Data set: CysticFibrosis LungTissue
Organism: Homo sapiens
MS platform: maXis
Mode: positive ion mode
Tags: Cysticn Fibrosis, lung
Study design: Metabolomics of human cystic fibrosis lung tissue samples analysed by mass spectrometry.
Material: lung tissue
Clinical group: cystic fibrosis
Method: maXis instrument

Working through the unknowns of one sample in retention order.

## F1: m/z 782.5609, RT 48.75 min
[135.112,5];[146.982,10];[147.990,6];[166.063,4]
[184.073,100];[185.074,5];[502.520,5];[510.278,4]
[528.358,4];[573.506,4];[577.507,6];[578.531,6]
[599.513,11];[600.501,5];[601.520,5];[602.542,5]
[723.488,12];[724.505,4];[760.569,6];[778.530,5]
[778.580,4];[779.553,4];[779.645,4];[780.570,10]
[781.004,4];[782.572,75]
Tentative composition C42H82NNaO8P+. Likely class: Glycerophospholipids. Estimated probability 0.79.
Fragment ions: 782.572: C42H82NNaO8P+ (precursor); 723.488: C39H73NaO8P+; 146.982: C2H5NaO4P+

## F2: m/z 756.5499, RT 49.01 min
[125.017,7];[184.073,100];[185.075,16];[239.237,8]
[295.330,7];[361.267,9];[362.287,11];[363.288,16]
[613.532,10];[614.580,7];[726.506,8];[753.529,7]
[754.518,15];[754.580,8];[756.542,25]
Ion C42H79NO8P+, likely [M]+ of C42H79NO8P; structure open. Estimated probability 0.71.
Fragment ions: 726.506: C40H73NO8P+; 613.532: C37H74O4P+; 363.288: C23H39O3+; 239.237: C16H31O+; 184.073: C5H15NO4P+

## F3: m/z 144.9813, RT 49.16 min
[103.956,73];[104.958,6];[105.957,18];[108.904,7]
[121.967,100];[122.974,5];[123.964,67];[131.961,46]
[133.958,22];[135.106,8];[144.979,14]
Reads as inorganic or metal-containing ion. Estimated probability 0.80.

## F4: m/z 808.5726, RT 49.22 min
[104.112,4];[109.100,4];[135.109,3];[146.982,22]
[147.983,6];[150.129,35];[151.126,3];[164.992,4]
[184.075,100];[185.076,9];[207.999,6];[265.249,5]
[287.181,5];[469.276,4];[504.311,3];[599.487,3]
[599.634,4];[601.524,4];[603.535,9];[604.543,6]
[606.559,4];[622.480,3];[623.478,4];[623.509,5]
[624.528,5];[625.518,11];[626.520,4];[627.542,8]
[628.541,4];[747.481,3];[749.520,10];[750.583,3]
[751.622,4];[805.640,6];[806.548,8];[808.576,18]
Tentative composition C42H83NO11P+. Estimated probability 0.58.
Fragment ions: 808.576: C42H83NO11P+ (precursor); 628.541: C37H75NO4P+; 606.559: C35H77NO4P+; 604.543: C35H75NO4P+; 603.535: C39H71O4+; 601.524: C39H69O4+; 287.181: C22H23+; 207.999: C5H7NO6P+; 150.129: C10H16N+
Ranked candidates for C42H82NO11P [M+H]+: CCCCCCCCCCCCCCCC(=O)OCC(COP(=O)([O-])OCC[N+](C)(C)C)OC(=O)CCCCCCCC1OOC(CCCCCCCC)O1 (0.43); other (0.57)

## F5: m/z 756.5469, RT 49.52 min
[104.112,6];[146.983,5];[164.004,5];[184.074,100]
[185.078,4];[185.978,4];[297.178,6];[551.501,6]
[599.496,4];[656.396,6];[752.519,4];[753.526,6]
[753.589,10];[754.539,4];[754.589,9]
Ion C42H79NO8P+, likely [M+H]+ of C42H78NO8P; structure open. Estimated probability 0.92.
Fragment ions: 185.978: C2H5NO7P+; 146.983: C4H4O4P+

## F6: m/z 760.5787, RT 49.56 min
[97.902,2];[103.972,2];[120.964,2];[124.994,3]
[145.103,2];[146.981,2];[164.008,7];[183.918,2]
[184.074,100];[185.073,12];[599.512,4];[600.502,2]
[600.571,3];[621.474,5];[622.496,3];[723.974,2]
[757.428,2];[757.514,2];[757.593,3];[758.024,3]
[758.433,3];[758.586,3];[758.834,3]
Ion C42H83NO8P+, likely [M+H]+ of C42H82NO8P; structure open. Estimated probability 0.80.

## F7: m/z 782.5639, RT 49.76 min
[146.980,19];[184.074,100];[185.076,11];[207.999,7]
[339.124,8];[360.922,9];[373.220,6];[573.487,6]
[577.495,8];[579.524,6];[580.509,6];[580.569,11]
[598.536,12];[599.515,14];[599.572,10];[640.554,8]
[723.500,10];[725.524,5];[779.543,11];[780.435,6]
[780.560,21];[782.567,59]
Tentative composition C42H82NNaO8P+. Estimated probability 0.70.
Fragment ions: 782.567: C42H82NNaO8P+ (precursor); 723.500: C39H73NaO8P+; 580.569: C37H74NO3+

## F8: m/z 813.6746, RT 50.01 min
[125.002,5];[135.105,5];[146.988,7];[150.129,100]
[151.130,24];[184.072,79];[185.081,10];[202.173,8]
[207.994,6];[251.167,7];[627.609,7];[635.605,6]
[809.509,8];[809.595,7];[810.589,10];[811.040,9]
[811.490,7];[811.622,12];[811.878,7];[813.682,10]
Likely the lipid SM 42:2;O2 (C47H93N2O6P, [M+H]+). Estimated probability 0.79.
Fragment ions: 813.682: C47H94N2O6P+ (precursor); 184.072: C5H15NO4P+; 150.129: C10H16N+

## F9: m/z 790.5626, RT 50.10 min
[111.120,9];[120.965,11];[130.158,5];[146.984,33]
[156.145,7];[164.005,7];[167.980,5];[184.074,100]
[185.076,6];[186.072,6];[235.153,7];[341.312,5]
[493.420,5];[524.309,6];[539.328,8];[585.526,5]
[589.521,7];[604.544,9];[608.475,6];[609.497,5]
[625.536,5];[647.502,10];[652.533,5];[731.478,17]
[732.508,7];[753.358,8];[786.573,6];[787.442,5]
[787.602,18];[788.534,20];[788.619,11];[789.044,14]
Tentative composition C42H81NO10P+. Estimated probability 0.50.
Fragment ions: 647.502: C36H72O7P+; 604.544: C35H75NO4P+; 589.521: C38H69O4+; 585.526: C39H69O3+; 235.153: C11H23O5+; 184.074: C5H15NO4P+; 146.984: C4H4O4P+; 130.158: C8H20N+

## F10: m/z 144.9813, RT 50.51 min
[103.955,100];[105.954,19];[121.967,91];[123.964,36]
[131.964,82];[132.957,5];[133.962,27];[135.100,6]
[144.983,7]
Reads as inorganic or metal-containing ion. Estimated probability 0.80.

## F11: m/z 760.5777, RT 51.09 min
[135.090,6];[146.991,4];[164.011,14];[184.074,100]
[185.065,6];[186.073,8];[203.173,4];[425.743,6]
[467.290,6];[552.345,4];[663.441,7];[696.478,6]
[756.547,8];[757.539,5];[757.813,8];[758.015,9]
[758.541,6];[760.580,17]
Likely the lipid PC 34:1 (C42H82NO8P, [M+H]+). Estimated probability 0.71.

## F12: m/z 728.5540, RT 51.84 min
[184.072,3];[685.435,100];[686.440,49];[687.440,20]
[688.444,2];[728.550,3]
Tentative composition C41H79NO7P+. A better scan would help confirm this. Some main peaks are unassigned, so the spectrum may be mixed.

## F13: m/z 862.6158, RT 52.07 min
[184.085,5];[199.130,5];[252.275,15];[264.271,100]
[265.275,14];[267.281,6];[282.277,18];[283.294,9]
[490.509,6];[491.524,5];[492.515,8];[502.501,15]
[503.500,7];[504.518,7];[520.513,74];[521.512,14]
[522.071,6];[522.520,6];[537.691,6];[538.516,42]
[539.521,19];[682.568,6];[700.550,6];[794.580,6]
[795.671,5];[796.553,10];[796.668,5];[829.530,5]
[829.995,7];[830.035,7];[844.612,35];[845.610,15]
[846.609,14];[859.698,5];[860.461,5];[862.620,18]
Likely the lipid Hex2Cer 34:1;O2 (C46H87NO13, [M+H]+). Estimated probability 0.74.
Fragment ions: 862.620: C46H88NO13+ (precursor); 844.612: C46H86NO12+; 796.553: C44H78NO11+; 794.580: C45H80NO10+; 700.550: C43H74NO6+; 682.568: C40H76NO7+; 538.516: C34H68NO3+; 520.513: C34H66NO2+; 504.518: C34H66NO+; 502.501: C34H64NO+; 492.515: C33H66NO+; 491.524: C34H67O+; 282.277: C18H36NO+; 264.271: C18H34N+

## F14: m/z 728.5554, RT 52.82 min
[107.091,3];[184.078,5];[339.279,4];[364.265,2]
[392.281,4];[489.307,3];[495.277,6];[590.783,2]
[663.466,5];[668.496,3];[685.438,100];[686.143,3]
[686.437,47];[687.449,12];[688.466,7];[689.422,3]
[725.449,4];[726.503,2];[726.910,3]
Tentative composition C41H79NO7P+. Some main peaks are unassigned, so the spectrum may be mixed.

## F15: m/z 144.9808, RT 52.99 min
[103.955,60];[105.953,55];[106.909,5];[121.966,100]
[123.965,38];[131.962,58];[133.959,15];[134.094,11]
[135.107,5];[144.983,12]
Reads as inorganic or metal-containing ion. Estimated probability 0.80.
